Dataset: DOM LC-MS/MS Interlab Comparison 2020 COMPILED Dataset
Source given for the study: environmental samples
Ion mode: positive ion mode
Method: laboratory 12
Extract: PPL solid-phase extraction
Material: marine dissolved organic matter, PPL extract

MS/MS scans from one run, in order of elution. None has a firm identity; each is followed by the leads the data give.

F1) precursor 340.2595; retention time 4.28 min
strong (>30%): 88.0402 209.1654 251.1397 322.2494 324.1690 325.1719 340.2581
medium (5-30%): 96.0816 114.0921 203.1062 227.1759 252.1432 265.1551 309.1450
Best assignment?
Ion formula C18H34N3O3+; adduct and structure open. This scan alone may not settle the call.

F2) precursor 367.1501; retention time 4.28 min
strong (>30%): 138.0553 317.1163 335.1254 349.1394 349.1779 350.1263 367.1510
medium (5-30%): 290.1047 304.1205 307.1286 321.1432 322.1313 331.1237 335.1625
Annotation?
Mass differences fit NH3 to 350.1263, CH4O to 335.1254, CH3NO to 322.1313. By mass alone: 138.0553 C7H8NO2+. Formula: undetermined. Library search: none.

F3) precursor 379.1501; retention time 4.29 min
strong (>30%): 347.1247 [C17H19N2O6+] 361.1393 379.1500 [precursor]
medium (5-30%): 120.0815 [C8H10N+] 227.1074 [C15H15O2+] 301.1160 [C13H19NO7+•] 315.1281 319.1285 333.1421 334.1319 347.1628 361.1767 362.1270 362.1633
Best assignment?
Tentative composition C18H23N2O7+.

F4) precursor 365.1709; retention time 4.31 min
strong (>30%): 365.1720 [precursor]
medium (5-30%): 274.1090 [C15H16NO4+] 288.1247 [C16H18NO4+] 302.1041 [C16H16NO5+] 305.1495 315.1340 316.1196 [C17H18NO5+] 319.1237 333.1082 333.1455 [C17H21N2O5+] 334.1312 [C17H20NO6+] 347.1210 347.1599 348.1466 [C18H22NO6+]
Which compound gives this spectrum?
C18H25N2O6+; most likely C18H21NO6 as [M+NH4]+. No structure assigned.

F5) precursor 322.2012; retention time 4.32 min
strong (>30%): 322.2023 [precursor]
medium (5-30%): 116.0713 [C5H10NO2+] 120.0814 [C8H10N+] 144.0660 [C6H10NO3+] 176.0924 [C7H14NO4+] 182.0818 [C9H12NO3+] 263.1395 291.1350 304.1195 305.1121 305.1499
weak (<5%): 84.0454 [C4H6NO+] 273.1241 304.1580
Identity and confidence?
Tentative composition C18H28NO4+.

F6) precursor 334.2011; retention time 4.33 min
strong (>30%): 334.2026 [precursor]
medium (5-30%): 303.1341 316.1917 [C19H26NO3+]
weak (<5%): 70.0662 [C4H8N+] 125.0603 [C7H9O2+] 173.0960 [C12H13O+] 176.1440 [C12H18N+] 275.1394 289.1147 293.1499 303.0987 316.1277 317.1128 317.1495
Annotation?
Ion formula C19H28NO4+; adduct and structure open.
Chance of each structure: 6% Drotebanol, COc1ccc2c(c1OC)C13CCN(C)C(C2)C1(O)CCC(O)C3 as [M+H]+; 3% CC12CCC3C(C(O)C(=NO)C4CC(=O)CCC43C)C1CCC2=O as [M+H]+; 3% CC12CCC3C(CCC45OC4C(=O)CCC35C=O)C1CCC2=O as [M+NH4]+; 88% none of these

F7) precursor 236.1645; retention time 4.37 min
strong (>30%): 204.1026 236.1651 [precursor]
medium (5-30%): 59.0496 [C3H7O+] 86.0974 [C5H12N+] 105.0707 [C8H9+] 124.0763 [C7H10NO+] 176.1074 [C11H14NO+] 218.1545 [C14H20NO+]
weak (<5%): 119.0862 [C9H11+] 164.1075 [C10H14NO+] 191.0703 192.1020 [C11H14NO2+] 205.1071 218.1209
What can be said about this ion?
Ion formula C14H22NO2+; adduct and structure open.

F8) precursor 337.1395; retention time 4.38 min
strong (>30%): 305.1137 [C15H17N2O5+] 319.1281 320.1147 [C16H18NO6+] 337.1392 [precursor]
medium (5-30%): 232.0972 [C13H14NO3+] 273.1148 274.1090 [C15H16NO4+] 277.1165 291.1308 292.1193 [C15H18NO5+] 305.1506 306.0988 [C15H16NO6+] 319.1660 320.1510
Identity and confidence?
Ion formula C16H21N2O6+; adduct and structure open. This scan alone may not settle the call.
